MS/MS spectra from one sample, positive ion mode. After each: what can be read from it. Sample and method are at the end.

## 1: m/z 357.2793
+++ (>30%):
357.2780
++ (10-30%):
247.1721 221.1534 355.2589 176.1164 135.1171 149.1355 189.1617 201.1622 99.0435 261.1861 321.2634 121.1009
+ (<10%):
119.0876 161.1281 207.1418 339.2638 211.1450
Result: Best ion formula, uncertain: C24H37O2+. Retention 264 s.

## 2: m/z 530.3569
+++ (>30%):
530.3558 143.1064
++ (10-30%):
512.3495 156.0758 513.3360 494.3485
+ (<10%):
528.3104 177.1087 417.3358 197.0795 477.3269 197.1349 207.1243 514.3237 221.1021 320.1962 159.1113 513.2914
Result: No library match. No confident formula. Small ions: 156.0758 C6H10N3O2+, 143.1064 C8H15O2+. Retention 265 s.

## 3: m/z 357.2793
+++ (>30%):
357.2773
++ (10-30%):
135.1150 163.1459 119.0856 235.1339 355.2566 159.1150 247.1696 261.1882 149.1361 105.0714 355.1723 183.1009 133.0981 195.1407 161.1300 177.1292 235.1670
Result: Best ion formula, uncertain: C24H37O2+. Some main peaks are unassigned, so the spectrum may be mixed. Retention 265 s.

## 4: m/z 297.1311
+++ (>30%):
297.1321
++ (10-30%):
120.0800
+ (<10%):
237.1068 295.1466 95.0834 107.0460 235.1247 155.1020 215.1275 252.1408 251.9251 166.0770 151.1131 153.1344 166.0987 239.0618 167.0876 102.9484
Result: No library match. No confident formula. Small ions: 120.0800 C8H10N+. Retention 266 s.

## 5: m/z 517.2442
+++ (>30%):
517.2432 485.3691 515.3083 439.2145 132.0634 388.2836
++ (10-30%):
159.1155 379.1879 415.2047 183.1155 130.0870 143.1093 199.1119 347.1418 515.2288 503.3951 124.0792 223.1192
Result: Ion formula C28H37O9+; adduct and structure open. A better scan would help confirm this. Some main peaks are unassigned, so the spectrum may be mixed. Retention 266 s.

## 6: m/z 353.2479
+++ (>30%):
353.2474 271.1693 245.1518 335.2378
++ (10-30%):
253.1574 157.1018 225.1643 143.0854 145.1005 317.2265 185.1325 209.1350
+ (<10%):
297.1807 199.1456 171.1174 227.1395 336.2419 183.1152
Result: Ion formula C24H33O2+; adduct and structure open. Possibly formed in the source. Retention 267 s.

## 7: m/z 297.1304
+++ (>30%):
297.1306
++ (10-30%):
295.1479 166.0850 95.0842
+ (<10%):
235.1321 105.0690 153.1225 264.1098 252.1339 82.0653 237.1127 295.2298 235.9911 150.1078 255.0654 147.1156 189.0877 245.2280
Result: Ion formula C13H22NaO6+; adduct and structure open. A better scan would help confirm this. Retention 267 s.

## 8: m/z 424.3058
+++ (>30%):
353.2471 [C24H33O2+] 389.2674 [C24H37O4+] 371.2590 335.2370 [C24H31O+]
++ (10-30%):
354.2493 424.3067 [C24H42NO5+ precursor] 271.1672 390.2704 372.2613 183.1147
+ (<10%):
147.1153 245.1538 369.2480 422.2957 407.2812 409.2876 336.2431 121.0995
Result: [M+NH4]+ of C24H38O5; best candidate, uncertain: 3-Dehydrocholic acid, CC(CCC(=O)O)C1CCC2C3C(O)CC4CC(=O)CCC4(C)C3CC(O)C12C. A better scan would help confirm this. (p = 0.56). Retention 267 s.
Chance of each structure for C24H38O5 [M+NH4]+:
- 3-Dehydrocholic acid, CC(CCC(=O)O)C1CCC2C3C(O)CC4CC(=O)CCC4(C)C3CC(O)C12C 0.56
- 3alpha,9alpha-Dihydroxy-11-oxo-5beta-cholan-24-oic Acid, CC(CCC(=O)O)C1CCC2C3CCC4CC(O)CCC4(C)C3(O)C(=O)CC12C 0.05
- CC(CCC(=O)O)C1CCC2C3CCC4CC(O)CC(=O)C4(C)C3CC(O)C12C 0.03
- something else 0.36

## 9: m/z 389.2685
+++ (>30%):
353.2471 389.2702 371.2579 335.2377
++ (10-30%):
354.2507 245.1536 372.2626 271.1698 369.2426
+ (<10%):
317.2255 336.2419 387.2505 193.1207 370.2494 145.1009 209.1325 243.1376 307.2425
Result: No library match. No confident formula. Precursor loses H2O to 371.2579, 2 H2O to 353.2471. Small ions: 145.1009 C11H13+. Retention 267 s.

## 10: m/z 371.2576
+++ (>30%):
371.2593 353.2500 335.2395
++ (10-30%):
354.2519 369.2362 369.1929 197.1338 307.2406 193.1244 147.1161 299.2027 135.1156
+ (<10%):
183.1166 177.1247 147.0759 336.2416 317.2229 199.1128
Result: Ion formula C24H35O3+; adduct and structure open. Retention 268 s.

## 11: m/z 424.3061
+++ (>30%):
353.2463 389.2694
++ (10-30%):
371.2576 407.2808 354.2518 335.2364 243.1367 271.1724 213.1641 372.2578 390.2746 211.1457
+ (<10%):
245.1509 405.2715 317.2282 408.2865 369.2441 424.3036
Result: C24H42NO5+; most likely C24H38O5 as [M+NH4]+. No structure assigned. Retention 268 s.

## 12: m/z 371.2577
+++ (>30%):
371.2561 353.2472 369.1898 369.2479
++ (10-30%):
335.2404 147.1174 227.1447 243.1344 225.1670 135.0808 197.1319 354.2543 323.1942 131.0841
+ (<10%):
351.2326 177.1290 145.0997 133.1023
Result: Ion formula C24H35O3+; adduct and structure open. Retention 269 s.

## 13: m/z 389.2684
+++ (>30%):
353.2481 [C24H33O2+] 389.2693 [C24H37O4+ precursor] 371.2572 [C24H35O3+] 335.2377
++ (10-30%):
354.2524 245.1523 [C16H21O2+] 271.1682 [C18H23O2+] 145.1001 [C11H13+] 369.2403 372.2572 193.1199 195.1353
+ (<10%):
336.2450 243.1372 [C16H19O2+] 241.1569 317.2261 [C24H29+] 307.2433 133.1009 [C10H13+]
Result: Likely 7-Ketodeoxycholic acid, CC(CCC(=O)O)C1CCC2C3C(=O)CC4CC(O)CCC4(C)C3CC(O)C12C (C24H38O5, [M+H-H2O]+). Class: Steroids and steroid derivatives. (p = 0.71). Retention 269 s.
Chance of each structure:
- 7-Ketodeoxycholic acid, CC(CCC(=O)O)C1CCC2C3C(=O)CC4CC(O)CCC4(C)C3CC(O)C12C as [M+H-H2O]+ 0.71
- CC(CCC(=O)O)C1CCC2C3=CCC4CC(O)CCC4(C)C3=CC(O)C21C as [M+H]+ 0.04
- something else 0.25

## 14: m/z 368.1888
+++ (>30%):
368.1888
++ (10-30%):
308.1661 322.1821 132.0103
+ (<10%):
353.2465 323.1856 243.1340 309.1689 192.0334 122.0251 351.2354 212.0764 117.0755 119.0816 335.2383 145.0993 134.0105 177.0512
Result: Best ion formula, uncertain: C19H30NO4S+. Retention 269 s.

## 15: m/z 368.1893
+++ (>30%):
368.1897 [C19H30NO4S+ precursor]
++ (10-30%):
132.0098 308.1674 [C17H26NO2S+]
+ (<10%):
262.1575 [C19H20N+] 322.1838 [C18H28NO2S+] 121.1014 [C9H13+] 309.1689 79.0538 [C6H7+] 304.1747 192.0323 [C6H10NO4S+] 105.0706 [C8H9+] 133.0122 145.1011 [C11H13+] 95.0852 [C7H11+] 100.0216 [C4H6NS+] 159.1176 117.0706 177.1661
Result: C19H30NO4S+; most likely C19H29NO4S as [M+H]+. No structure assigned. A better scan would help confirm this. (p = 0.71). Retention 270 s.

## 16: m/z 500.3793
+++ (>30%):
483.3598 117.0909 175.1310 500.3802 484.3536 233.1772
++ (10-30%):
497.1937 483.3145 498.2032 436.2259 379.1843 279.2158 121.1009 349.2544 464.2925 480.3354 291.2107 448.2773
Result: Best ion formula, uncertain: C24H54NO9+. A better scan would help confirm this. Retention 270 s.

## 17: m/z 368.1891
+++ (>30%):
368.1897 [C19H30NO4S+ precursor]
++ (10-30%):
132.0115 [C4H6NO2S+] 308.1671 [C17H26NO2S+]
+ (<10%):
322.1846 121.0985 117.0673 307.1529 192.0331 309.1665 262.1595 93.0682 119.0852 [C9H11+] 353.2443 133.1000 [C10H13+] 131.0835 146.0262 [C5H8NO2S+] 107.0848 [C8H11+] 81.0678
Result: C19H30NO4S+; most likely C19H29NO4S as [M+H]+. No structure assigned. A better scan would help confirm this. (p = 0.84). Retention 271 s.

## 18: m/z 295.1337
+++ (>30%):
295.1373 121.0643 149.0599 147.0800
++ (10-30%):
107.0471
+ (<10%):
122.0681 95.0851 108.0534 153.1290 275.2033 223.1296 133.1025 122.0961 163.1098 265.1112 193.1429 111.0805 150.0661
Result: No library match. No confident formula. Small ions: 121.0643 C8H9O+, 111.0805 C7H11O+, 95.0851 C7H11+. Retention 271 s.

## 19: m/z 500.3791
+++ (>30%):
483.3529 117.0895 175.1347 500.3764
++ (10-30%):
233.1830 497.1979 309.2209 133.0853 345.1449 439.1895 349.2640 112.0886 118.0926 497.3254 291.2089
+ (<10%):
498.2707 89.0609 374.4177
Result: Ion formula C24H54NO9+; adduct and structure open. A better scan would help confirm this. Retention 272 s.

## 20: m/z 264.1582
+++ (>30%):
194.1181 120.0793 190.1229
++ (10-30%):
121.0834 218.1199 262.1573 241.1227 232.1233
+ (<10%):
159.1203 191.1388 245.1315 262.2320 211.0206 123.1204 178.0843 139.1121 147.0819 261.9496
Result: Best ion formula, uncertain: C15H22NO3+. A better scan would help confirm this. Retention 272 s.

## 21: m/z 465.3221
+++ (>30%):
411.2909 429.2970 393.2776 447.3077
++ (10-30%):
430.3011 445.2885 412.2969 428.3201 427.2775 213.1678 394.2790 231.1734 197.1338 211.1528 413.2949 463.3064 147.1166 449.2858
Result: Best ion formula, uncertain: C27H45O6+. Retention 273 s.

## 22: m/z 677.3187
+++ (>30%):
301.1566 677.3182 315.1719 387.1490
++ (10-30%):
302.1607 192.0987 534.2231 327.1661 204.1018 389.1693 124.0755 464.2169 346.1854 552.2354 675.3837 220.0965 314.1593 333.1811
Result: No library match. No confident formula. Small ions: 124.0755 C7H10NO+. Retention 273 s.

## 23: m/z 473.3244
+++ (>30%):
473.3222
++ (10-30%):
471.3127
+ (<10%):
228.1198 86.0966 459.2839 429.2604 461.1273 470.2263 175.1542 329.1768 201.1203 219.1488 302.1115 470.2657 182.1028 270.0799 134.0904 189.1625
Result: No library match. No confident formula. Small ions: 86.0966 C5H12N+. Retention 274 s.

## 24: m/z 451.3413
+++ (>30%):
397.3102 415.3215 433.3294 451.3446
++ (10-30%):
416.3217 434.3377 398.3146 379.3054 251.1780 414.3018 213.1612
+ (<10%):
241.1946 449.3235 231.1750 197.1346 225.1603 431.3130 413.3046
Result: Ion formula C27H47O5+; adduct and structure open. Retention 274 s.

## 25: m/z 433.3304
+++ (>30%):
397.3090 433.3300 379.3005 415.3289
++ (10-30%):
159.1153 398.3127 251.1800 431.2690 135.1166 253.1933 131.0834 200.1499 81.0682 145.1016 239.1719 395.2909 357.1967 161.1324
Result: Ion formula C27H45O4+; adduct and structure open. Retention 275 s.

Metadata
Species: Homo sapiens
Mass spectrometer: maXis
Study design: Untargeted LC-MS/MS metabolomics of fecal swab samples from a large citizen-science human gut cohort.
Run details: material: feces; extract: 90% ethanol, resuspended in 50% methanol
Title: AmericanGut3K dataset
Repository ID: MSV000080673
